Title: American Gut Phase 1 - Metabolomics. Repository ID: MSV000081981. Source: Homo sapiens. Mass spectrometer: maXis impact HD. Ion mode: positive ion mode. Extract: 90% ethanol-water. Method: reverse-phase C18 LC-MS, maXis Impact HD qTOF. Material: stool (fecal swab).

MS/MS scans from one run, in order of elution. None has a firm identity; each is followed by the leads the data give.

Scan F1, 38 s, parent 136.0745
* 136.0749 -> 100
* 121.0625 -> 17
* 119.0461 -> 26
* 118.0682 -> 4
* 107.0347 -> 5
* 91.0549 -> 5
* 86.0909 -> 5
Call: The ion is C8H10NO+. A better scan would help confirm this.

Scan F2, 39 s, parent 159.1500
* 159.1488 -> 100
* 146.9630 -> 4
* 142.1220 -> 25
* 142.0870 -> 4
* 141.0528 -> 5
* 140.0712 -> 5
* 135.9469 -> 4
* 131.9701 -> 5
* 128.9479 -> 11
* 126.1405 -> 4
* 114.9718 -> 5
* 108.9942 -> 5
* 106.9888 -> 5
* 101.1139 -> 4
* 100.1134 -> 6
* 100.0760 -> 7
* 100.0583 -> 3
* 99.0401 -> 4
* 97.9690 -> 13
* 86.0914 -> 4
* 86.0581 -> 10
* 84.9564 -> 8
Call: The ion is C8H19N2O+. A better scan would help confirm this.

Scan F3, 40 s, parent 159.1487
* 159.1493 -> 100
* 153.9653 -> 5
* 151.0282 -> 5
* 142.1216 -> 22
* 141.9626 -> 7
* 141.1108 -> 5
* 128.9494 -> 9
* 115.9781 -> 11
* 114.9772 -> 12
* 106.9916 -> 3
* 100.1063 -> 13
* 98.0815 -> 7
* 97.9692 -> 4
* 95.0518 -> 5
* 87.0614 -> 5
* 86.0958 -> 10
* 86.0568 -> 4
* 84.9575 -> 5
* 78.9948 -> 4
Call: C8H19N2O+; most likely C8H18N2O as [M+H]+. No structure assigned.

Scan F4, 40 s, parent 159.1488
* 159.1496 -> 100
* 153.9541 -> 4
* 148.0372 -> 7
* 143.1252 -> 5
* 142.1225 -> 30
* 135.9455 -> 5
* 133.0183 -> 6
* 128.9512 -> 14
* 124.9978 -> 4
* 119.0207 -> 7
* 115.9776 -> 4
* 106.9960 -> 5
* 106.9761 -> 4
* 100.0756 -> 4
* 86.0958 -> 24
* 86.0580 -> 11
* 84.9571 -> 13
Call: C8H19N2O+; most likely C8H18N2O as [M+H]+. No structure assigned.

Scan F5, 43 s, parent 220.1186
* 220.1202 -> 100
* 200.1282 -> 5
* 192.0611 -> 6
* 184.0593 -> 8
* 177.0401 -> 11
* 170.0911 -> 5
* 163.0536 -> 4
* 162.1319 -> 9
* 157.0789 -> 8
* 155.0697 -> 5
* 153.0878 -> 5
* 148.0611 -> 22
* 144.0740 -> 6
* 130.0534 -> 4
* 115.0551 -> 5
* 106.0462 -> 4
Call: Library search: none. Formula: undetermined.

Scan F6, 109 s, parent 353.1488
* 353.1490 -> 5 precursor
* 350.8798 -> 8
* 329.0674 -> 6
* 319.0093 -> 7
* 311.3463 -> 6
* 308.1511 -> 9
* 295.0120 -> 7
* 238.0664 -> 6
* 237.0638 -> 100 C14H9N2O2+
* 222.0161 -> 6
* 221.0476 -> 6
* 220.0567 -> 5
* 219.0540 -> 20
* 216.0679 -> 9
* 209.0816 -> 8
* 209.0640 -> 12
* 203.9913 -> 8
* 193.8355 -> 5
* 192.7836 -> 5
* 191.0518 -> 10
* 162.0238 -> 6
* 157.0806 -> 5
Call: C20H21N2O4+; most likely C20H20N2O4 as [M+H]+. No structure assigned. (p = 0.82)

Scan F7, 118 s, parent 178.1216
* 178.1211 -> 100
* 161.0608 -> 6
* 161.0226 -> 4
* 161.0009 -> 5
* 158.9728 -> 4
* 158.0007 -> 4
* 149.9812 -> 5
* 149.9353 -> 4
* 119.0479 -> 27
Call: The ion is C11H16NO+. A better scan would help confirm this.

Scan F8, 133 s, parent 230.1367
* 230.1368 -> 100 precursor
* 203.0588 -> 5
* 187.0839 -> 11
* 185.1339 -> 6
* 184.1314 -> 60 C10H18NO2+ loss of CH2O2
* 170.0861 -> 13
* 166.1232 -> 13
* 165.9614 -> 5
* 151.0639 -> 7
* 122.0684 -> 6
* 121.0653 -> 19
* 121.0281 -> 6 C7H5O2+
* 116.0705 -> 43 C5H10NO2+
* 113.0556 -> 6
* 111.0422 -> 6
* 109.0740 -> 6
* 101.0571 -> 6
* 86.0949 -> 32 C5H12N+
* 86.0577 -> 8
Call: C11H20NO4+; most likely C11H19NO4 as [M+H]+. No structure assigned. A better scan would help confirm this. (p = 0.73).
Chance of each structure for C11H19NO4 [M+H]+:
1-(5-carboxypentyl)pyrrolidine-2-carboxylic acid, O=C(O)CCCCCN1CCCC1C(=O)O: 35%
CC(C)CC(C(=O)O)N1CCCC1C(=O)O: 3%
not listed: 62%

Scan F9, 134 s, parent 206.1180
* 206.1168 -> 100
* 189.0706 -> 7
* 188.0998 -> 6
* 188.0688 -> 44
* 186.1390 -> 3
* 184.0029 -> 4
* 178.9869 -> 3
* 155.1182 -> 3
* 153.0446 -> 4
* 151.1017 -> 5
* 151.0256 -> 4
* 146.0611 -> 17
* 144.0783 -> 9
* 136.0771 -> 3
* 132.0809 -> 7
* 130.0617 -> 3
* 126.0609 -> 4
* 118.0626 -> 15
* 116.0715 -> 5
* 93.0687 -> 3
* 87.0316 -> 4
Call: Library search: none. Formula: undetermined. By mass alone: 132.0809 C9H10N+, 93.0687 C7H9+.

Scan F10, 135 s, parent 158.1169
* 158.1176 -> 100 precursor
* 140.1057 -> 69 C8H14NO+ loss of H2O
* 132.9697 -> 3
* 128.9498 -> 3
* 112.1069 -> 5
* 106.9940 -> 3
* 96.0797 -> 3 C6H10N+ loss of C2H6O2
* 95.0837 -> 3
* 82.0622 -> 3
Call: C8H16NO2+; most likely C8H15NO2 as [M+H]+. No structure assigned. A better scan would help confirm this. (p = 0.81).
Chance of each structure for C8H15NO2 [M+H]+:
1-[(2S)-2-hydroxypropyl]piperidin-2-one, CC(O)CN1CCCCC1=O: 23%
not listed: 77%

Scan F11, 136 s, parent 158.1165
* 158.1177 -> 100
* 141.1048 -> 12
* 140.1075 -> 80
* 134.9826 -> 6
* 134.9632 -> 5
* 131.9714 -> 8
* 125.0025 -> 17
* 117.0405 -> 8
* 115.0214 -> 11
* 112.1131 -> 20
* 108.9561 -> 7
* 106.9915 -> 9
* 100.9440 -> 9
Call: The ion is C8H16NO2+. A better scan would help confirm this.

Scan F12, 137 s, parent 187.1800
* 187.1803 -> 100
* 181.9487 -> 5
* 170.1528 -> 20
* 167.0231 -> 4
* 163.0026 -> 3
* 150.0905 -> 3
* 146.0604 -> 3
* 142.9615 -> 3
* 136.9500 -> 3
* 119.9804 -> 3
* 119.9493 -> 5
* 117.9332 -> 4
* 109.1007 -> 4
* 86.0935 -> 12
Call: C10H23N2O+; most likely C10H22N2O as [M+H]+. No structure assigned.

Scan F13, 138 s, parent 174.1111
* 162.0385 -> 5
* 157.0992 -> 6
* 156.1012 -> 100 C8H14NO2+ loss of H2O
* 149.9410 -> 5
* 146.0567 -> 7
* 132.0036 -> 7
* 127.0368 -> 5
* 126.0904 -> 8 C7H12NO+ loss of CH4O2
* 117.0001 -> 4
* 97.0665 -> 5
Call: C8H16NO3+; most likely C8H15NO3 as [M+H]+. No structure assigned. A better scan would help confirm this. (p = 0.78).
Chance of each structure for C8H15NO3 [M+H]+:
swainsonine, OC1CN2CCCC(O)C2C1O: 31%
1,2,3,5,6,7,8,8a-octahydroindolizine-1,7,8-triol, OC1CCN2CCC(O)C2C1O: 5%
8-methyl-8-azabicyclo[3.2.1]octane-3,6,7-triol, CN1C2CC(O)CC1C(O)C2O: 3%
not listed: 61%

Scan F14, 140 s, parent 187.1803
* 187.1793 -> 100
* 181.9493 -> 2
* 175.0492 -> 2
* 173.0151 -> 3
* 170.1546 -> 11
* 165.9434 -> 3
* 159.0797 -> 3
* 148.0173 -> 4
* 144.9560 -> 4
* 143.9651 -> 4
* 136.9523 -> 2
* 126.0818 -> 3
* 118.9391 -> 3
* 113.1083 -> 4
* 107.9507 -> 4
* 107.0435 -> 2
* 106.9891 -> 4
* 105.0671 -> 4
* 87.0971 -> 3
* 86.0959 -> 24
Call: C10H23N2O+; most likely C10H22N2O as [M+H]+. No structure assigned.

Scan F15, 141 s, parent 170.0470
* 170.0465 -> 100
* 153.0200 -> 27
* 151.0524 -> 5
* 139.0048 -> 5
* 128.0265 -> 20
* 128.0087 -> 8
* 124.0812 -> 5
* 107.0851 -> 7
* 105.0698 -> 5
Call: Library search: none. Formula: undetermined. Mass differences fit NH3 to 153.0200, CH5N to 139.0048. By mass alone: 107.0851 C8H11+.

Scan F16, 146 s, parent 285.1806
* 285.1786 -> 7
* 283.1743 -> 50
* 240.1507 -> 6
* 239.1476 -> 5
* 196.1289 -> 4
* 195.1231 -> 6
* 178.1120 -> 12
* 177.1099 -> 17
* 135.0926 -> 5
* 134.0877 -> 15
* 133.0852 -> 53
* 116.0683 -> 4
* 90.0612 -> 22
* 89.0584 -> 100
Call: Ion formula probably C14H25N2O4+. Another ion of the same compound would help confirm this. (p = 0.73)

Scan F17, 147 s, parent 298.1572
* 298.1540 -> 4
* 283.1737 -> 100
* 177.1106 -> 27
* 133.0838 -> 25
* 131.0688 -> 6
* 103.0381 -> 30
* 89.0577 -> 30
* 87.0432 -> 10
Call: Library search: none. Formula: undetermined. By mass alone: 87.0432 C4H7O2+.

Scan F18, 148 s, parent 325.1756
* 325.1741 -> 100 precursor
* 323.1227 -> 4
* 323.0929 -> 3
* 308.0961 -> 3
* 287.0482 -> 4
* 283.1767 -> 4 C15H25NO4+•
* 265.1413 -> 4 C15H21O4+ loss of CH4N2O
* 235.0659 -> 5
* 225.1221 -> 5 C11H17N2O3+
* 220.1223 -> 3
* 208.1146 -> 5
* 207.1113 -> 35 C11H15N2O2+
* 205.0621 -> 4
* 196.0949 -> 3 C10H14NO3+
* 195.1261 -> 3
* 178.0773 -> 3
* 157.0777 -> 3
* 157.0460 -> 4
* 145.0433 -> 4
* 136.1221 -> 3
* 132.0634 -> 3
* 102.0884 -> 4
Call: C16H25N2O5+; most likely C16H24N2O5 as [M+H]+. No structure assigned. A better scan would help confirm this. (p = 0.71)

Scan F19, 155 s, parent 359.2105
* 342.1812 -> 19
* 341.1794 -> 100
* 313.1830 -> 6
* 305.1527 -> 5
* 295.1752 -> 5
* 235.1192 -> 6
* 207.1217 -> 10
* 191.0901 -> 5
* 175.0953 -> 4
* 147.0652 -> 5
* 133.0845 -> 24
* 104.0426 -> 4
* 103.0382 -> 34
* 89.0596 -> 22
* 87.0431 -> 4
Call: Likely magnesium adduct ion: MgC17H35O4S+. (p = 0.81)

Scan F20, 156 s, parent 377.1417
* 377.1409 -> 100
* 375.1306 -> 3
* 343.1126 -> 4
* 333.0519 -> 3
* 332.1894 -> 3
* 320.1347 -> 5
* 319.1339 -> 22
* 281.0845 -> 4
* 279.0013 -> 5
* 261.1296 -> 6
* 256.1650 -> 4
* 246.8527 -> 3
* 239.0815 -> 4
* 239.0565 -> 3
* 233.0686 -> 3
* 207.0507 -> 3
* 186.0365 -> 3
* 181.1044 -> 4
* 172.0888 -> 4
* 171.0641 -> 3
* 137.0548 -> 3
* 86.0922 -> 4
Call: Ion formula probably C14H26NaO10+. A better scan would help confirm this.

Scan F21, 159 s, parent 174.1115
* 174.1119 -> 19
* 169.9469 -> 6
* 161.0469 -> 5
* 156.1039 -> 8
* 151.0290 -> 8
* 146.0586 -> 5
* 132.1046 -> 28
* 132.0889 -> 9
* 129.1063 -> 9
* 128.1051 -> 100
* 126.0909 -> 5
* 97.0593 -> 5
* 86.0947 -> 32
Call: Ion formula probably C8H16NO3+. A better scan would help confirm this.

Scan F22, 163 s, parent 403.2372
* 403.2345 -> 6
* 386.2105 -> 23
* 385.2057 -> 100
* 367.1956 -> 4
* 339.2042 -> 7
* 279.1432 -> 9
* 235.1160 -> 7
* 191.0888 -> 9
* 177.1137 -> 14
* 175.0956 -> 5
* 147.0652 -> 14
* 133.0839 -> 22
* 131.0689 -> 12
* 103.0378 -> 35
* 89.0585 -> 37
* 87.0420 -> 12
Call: Likely magnesium adduct ion: MgC14H36N4O6Na+. (p = 0.73)
